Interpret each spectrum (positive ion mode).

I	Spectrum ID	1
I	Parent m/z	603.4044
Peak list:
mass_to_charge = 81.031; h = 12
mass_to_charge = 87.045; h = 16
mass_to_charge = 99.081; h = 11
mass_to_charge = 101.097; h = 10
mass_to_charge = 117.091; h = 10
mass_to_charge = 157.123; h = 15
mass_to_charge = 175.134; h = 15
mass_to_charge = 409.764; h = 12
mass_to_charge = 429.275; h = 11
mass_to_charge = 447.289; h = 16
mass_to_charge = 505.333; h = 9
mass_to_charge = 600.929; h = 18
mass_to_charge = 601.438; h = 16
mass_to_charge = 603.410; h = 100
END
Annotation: Best ion formula, uncertain: C30H60NaO10+. Another ion of the same compound would help confirm this. Estimated probability 0.70. Elutes at 8.2 min.
Fragment ions: m/z 81.031 C3H6NaO+; m/z 87.045 C4H7O2+; m/z 99.081 C6H11O+; m/z 101.097 C6H13O+; m/z 117.091 C6H13O2+; m/z 157.123 C9H17O2+; m/z 175.134 C9H19O3+; m/z 447.289 C21H44NaO8+ (C9H16O2 lost); m/z 603.410 precursor

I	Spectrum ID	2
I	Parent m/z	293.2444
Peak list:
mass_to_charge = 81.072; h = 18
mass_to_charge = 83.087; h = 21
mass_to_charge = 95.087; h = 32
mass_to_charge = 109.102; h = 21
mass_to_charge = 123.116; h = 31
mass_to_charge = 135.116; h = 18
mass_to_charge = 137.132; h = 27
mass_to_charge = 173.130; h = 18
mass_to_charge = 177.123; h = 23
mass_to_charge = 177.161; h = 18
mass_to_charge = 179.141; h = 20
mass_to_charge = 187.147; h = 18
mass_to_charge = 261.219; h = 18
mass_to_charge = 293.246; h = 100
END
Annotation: Best ion formula, uncertain: C19H33O2+. A better scan would help confirm this. Elutes at 6.8 min.

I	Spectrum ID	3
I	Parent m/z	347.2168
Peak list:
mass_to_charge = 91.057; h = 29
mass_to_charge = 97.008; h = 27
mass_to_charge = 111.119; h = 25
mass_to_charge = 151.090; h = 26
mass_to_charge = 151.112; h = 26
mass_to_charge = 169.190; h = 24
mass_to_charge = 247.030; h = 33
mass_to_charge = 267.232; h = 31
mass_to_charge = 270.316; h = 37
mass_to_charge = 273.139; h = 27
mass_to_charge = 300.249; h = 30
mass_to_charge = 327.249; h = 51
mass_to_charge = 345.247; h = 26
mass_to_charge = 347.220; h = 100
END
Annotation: By mass alone: 111.119 C8H15+. No confident formula. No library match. Elutes at 6.5 min.

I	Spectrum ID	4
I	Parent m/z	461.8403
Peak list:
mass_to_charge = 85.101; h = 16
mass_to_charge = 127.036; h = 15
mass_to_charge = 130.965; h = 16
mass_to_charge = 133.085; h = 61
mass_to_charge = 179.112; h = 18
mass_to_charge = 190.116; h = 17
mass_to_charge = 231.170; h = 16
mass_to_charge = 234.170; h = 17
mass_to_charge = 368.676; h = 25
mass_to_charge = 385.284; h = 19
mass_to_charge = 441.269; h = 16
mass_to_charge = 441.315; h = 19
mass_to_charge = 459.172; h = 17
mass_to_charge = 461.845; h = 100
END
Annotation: By mass alone: 85.101 C6H13+. No confident formula. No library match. Elutes at 6.4 min.

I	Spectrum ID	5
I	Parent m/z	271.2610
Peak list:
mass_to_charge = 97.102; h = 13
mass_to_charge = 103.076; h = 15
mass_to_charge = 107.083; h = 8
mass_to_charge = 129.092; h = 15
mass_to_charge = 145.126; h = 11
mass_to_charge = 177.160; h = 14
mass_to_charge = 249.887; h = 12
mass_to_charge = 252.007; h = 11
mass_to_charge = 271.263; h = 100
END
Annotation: Best ion formula, uncertain: C17H35O2+. Elutes at 8.6 min.

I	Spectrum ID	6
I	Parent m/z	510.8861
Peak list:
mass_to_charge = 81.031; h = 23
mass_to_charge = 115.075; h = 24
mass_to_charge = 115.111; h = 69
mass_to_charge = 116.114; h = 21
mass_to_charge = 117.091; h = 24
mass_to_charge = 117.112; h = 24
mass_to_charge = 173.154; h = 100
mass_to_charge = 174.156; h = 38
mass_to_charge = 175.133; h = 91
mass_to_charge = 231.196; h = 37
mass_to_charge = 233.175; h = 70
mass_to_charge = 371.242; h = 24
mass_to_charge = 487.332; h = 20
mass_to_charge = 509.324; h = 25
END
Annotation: By mass alone: 117.112 C4H13N4+. No confident formula. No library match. Elutes at 8.1 min.

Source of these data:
Species: Homo sapiens
Mass spectrometer: maXis
Preparation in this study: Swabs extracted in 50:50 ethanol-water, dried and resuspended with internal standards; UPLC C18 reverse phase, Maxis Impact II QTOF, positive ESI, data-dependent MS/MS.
Clinical group: healthy
Method: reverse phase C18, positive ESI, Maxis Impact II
Material: skin swab, lower back
Time: Week 4
Project: Lululemon clothes study
